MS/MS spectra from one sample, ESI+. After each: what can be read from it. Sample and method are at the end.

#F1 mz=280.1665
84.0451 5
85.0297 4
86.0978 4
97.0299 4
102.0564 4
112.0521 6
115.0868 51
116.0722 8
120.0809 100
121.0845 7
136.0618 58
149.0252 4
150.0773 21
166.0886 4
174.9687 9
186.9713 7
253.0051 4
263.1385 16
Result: Small ions: 120.0809 C8H10N+, 115.0868 C5H11N2O+. Commonly read as 120.0809 (phenylalanine immonium), though other structures fit. Elutes at 0.5 min.

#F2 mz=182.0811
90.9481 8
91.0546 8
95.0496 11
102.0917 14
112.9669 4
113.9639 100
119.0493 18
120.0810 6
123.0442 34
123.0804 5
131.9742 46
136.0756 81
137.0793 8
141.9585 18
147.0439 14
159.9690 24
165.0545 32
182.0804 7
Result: The ion is C9H12NO3+. Elutes at 0.6 min.

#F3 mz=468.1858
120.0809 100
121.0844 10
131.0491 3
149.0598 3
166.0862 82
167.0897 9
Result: Small ions: 120.0809 C8H10N+. Commonly read as 120.0809 (phenylalanine immonium), though other structures fit. Elutes at 0.6 min.

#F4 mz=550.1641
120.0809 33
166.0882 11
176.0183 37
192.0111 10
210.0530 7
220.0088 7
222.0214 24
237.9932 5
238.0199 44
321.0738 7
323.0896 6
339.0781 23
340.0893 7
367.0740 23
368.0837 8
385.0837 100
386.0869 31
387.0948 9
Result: Small ions: 120.0809 C8H10N+. Commonly read as 120.0809 (phenylalanine immonium), though other structures fit. Candidate ion formulas, none certain: C28H28N3O7S+ (96% of fragment height). Elutes at 0.6 min.

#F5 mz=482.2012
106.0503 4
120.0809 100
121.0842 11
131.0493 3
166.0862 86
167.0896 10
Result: Small ions: 120.0809 C8H10N+. Commonly read as 120.0809 (phenylalanine immonium), though other structures fit. Elutes at 0.6 min.

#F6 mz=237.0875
86.0978 6
94.0655 22 C6H8N+
118.0667 9
120.0461 6
120.0809 100 C8H10N+
121.0842 11
123.0570 10
136.0756 60 C8H10NO+
146.0600 43 C9H8NO+
150.0548 18 C8H8NO2+
164.0585 11 C8H8N2O2+•
164.0727 11
174.0549 40 C10H8NO2+
192.0657 44 C10H10NO3+
193.0691 7
202.0497 18 C11H8NO3+
220.0602 16 C11H10NO4+
237.0907 7
Result: Likely Formylkynurenine, NC(CC(=O)c1ccccc1NC=O)C(=O)O (C11H12N2O4, [M+H]+). Elutes at 0.6 min.
Chance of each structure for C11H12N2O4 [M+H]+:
Formylkynurenine, NC(CC(=O)c1ccccc1NC=O)C(=O)O: 0.78
4-(2-aminophenyl)-2-formamido-4-oxobutanoic acid, Nc1ccccc1C(=O)CC(NC=O)C(=O)O: 0.05
none of these: 0.17

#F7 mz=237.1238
86.0970 4 C5H12N+
94.0656 4
120.0810 100 C8H10N+
121.0844 10
123.0554 13 C6H7N2O+
136.0757 15 C8H10NO+
146.0599 6 C9H8NO+
156.9971 5
164.0566 11
174.0549 7 C10H8NO2+
191.0585 5
192.0510 6
192.0657 9 C10H10NO3+
192.1011 4 C11H14NO2+
202.0499 4
215.0395 6
219.0531 7
237.1233 29 C12H17N2O3+ precursor
Result: C12H17N2O3+; most likely C12H16N2O3 as [M+H]+. No structure assigned. Elutes at 0.7 min.

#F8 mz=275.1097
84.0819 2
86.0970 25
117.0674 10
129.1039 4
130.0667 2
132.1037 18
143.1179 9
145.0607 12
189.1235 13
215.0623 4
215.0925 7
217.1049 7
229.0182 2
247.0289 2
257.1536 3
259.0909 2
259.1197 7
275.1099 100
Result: Small ions: 145.0607 C5H9N2O3+, 143.1179 C7H15N2O+. Elutes at 0.8 min.

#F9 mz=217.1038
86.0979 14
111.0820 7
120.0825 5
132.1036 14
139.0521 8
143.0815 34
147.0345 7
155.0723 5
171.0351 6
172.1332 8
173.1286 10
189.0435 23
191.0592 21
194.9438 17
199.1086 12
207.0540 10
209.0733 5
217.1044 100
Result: Small ions: 143.0815 C6H11N2O2+. Elutes at 0.9 min.

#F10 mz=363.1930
146.0599 20 C9H8NO+
188.0705 100 C11H10NO2+
189.0741 13
205.0971 32 C11H13N2O2+
206.1006 6
303.0869 6
303.1468 14 C17H21NO4+•
Result: Tentative composition C19H27N2O5+. Elutes at 1.1 min.

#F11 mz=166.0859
81.0704 6 C6H9+
84.9602 37
85.0653 8 C5H9O+
93.0704 7 C7H9+
102.9706 8
103.0545 5 C8H7+
107.0858 11 C8H11+
109.0651 17 C7H9O+
120.0810 100 C8H10N+
121.0650 8 C8H9O+
121.0843 10
121.1013 6
123.0806 7 C8H11O+
125.0598 10 C7H9O2+
125.0962 6
149.0597 20 C9H9O2+
149.0961 6
166.0853 6 C9H12NO2+ precursor
Result: C9H12NO2+; most likely C9H11NO2 as [M+H]+. No structure assigned. Elutes at 1.1 min.

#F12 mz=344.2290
84.0821 5
86.0976 12
87.0447 42 C4H7O2+
89.0609 12
102.0917 56
105.0348 15
115.0880 16
119.0504 5
123.1186 15
136.0758 100
137.0608 6
163.0777 14
175.0988 16 C11H13NO+•
181.0518 14
182.0551 5
230.1058 6
241.0766 6
263.1515 6
Result: Tentative composition C14H34NO8+. A better scan would help confirm this. Elutes at 1.2 min.

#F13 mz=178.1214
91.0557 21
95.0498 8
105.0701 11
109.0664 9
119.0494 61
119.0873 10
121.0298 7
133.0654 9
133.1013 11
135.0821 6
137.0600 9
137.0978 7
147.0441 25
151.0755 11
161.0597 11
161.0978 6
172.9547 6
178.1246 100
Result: Mass differences fit CH3NO to 133.1013. Small ions: 133.1013 C10H13+, 105.0701 C8H9+, 95.0498 C6H7O+. Elutes at 1.5 min.

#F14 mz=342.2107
84.0456 7
86.0978 21
87.0455 24
89.0602 100 C4H9O2+
95.0503 7
103.0405 23
105.0351 47
110.0720 11
120.0672 17
133.0861 71 C6H13O3+
163.0753 83 C10H11O2+
175.0986 7
177.1145 21 C11H15NO+•
181.0517 19
213.0904 15
257.0711 7
283.1752 65 C12H27O7+
297.1596 28
Result: Tentative composition C14H32NO8+. A better scan would help confirm this. Elutes at 1.5 min.

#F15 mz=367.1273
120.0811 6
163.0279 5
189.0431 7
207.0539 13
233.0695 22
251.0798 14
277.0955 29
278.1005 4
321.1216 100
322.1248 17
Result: Mass differences fit CH2O2 to 321.1216. Small ions: 120.0811 C8H10N+. Elutes at 1.6 min.

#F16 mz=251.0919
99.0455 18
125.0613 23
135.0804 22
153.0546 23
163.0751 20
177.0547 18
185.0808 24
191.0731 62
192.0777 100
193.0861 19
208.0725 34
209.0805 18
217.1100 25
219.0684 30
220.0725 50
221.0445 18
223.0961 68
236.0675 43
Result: Mass differences fit CO to 223.0961, C2H2O to 209.0805. Small ions: 153.0546 C8H9O3+, 135.0804 C9H11O+. Elutes at 1.9 min.

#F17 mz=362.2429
86.0969 5 C5H12N+
95.0504 3
106.0514 4
120.0825 4
123.0457 13
127.0770 3
131.0494 8 C9H7O+
137.0614 4
147.0460 4
162.0674 18 C10H10O2+•
163.0754 5 C10H11O2+
165.0547 8 C9H9O3+
165.0910 6 C10H13O2+
167.0704 11 C9H11O3+
181.0518 3
299.0963 4
313.1122 8
362.2409 100 C18H33N3NaO3+ precursor
Result: C18H33N3NaO3+; most likely C18H33N3O3 as [M+Na]+. No structure assigned. This ion alone may not settle the call. Elutes at 2.0 min.

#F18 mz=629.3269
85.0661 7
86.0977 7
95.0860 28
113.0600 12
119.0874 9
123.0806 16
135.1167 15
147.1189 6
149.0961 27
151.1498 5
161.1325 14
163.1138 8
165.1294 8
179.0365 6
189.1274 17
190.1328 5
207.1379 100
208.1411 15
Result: Small ions: 161.1325 C12H17+, 149.0961 C10H13O+, 135.1167 C10H15+, 123.0806 C8H11O+, 113.0600 C6H9O2+, 95.0860 C7H11+. Elutes at 2.0 min.

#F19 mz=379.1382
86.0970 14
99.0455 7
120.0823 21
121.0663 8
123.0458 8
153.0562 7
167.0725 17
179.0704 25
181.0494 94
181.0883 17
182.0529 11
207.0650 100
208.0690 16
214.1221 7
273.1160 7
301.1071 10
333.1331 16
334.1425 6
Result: Mass differences fit CH2O2 to 333.1331. Small ions: 86.0970 C5H12N+. Elutes at 2.1 min.

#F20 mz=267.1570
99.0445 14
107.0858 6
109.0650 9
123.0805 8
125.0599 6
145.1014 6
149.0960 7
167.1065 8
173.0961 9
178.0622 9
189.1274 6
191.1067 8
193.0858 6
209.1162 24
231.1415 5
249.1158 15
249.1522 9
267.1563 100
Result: Tentative composition C13H24NaO4+. The call may need more than this one scan. Elutes at 2.1 min.

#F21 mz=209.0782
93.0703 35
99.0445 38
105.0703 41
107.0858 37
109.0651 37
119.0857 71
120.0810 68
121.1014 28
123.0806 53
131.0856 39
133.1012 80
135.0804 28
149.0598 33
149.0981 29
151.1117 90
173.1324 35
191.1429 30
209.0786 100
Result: Small ions: 123.0806 C8H11O+, 109.0651 C7H9O+, 107.0858 C8H11+, 99.0445 C5H7O2+, 93.0703 C7H9+. Elutes at 2.1 min.

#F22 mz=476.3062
85.0289 40 C4H5O2+
87.0446 31 C4H7O2+
89.0602 100 C4H9O2+
97.0288 43 C5H5O2+
107.0495 98 C7H7O+
115.0392 58 C5H7O3+
127.0391 13 C6H7O3+
133.0496 46 C5H9O4+
133.0859 76 C6H13O3+
145.0494 19 C6H9O4+
149.0597 22 C9H9O2+
149.0960 49 C10H13O+
173.0623 13
173.0984 13
177.1121 23 C8H17O4+
191.1095 11
215.1066 13 C14H15O2+
415.2535 30 C18H39O10+
Result: Tentatively decaethylene glycol, OCCOCCOCCOCCOCCOCCOCCOCCOCCOCCO (C20H42O11, [M+NH4]+). Likely class: Organooxygen compounds. Elutes at 2.2 min.
Chance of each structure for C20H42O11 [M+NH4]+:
decaethylene glycol, OCCOCCOCCOCCOCCOCCOCCOCCOCCOCCO: 0.53
none of these: 0.47

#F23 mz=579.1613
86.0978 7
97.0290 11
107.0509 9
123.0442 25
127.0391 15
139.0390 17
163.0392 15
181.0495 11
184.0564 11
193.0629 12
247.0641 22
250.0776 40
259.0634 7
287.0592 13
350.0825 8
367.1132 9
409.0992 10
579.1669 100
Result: Small ions: 139.0390 C7H7O3+, 127.0391 C6H7O3+, 123.0442 C7H7O2+, 97.0290 C5H5O2+. Elutes at 2.2 min.

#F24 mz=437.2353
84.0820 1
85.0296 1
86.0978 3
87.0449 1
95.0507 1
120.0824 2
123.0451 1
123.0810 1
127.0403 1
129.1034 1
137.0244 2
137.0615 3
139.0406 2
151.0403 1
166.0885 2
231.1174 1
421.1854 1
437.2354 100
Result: Small ions: 123.0810 C8H11O+. Elutes at 2.3 min.

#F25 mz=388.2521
89.0602 100 C4H9O2+
99.0444 12 C5H7O2+
121.1014 10 C9H13+
123.0442 48 C7H7O2+
133.0860 71 C6H13O3+
139.0389 10 C7H7O3+
149.0980 15
151.0410 23
165.0570 11
177.0545 11 C10H9O3+
177.1122 21 C8H17O4+
191.1430 24 C13H19O+
209.1535 29 C13H21O2+
227.1678 10
258.1347 52
285.0755 10
303.0860 39
371.2273 28 C16H35O9+
Result: Tentatively Octaethylene glycol, OCCOCCOCCOCCOCCOCCOCCOCCO (C16H34O9, [M+NH4]+). Elutes at 2.3 min.
Chance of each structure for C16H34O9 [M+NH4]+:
Octaethylene glycol, OCCOCCOCCOCCOCCOCCOCCOCCO: 0.60
none of these: 0.40

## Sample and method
Source: Homo sapiens
Acquired on: Q Exactive
Preparation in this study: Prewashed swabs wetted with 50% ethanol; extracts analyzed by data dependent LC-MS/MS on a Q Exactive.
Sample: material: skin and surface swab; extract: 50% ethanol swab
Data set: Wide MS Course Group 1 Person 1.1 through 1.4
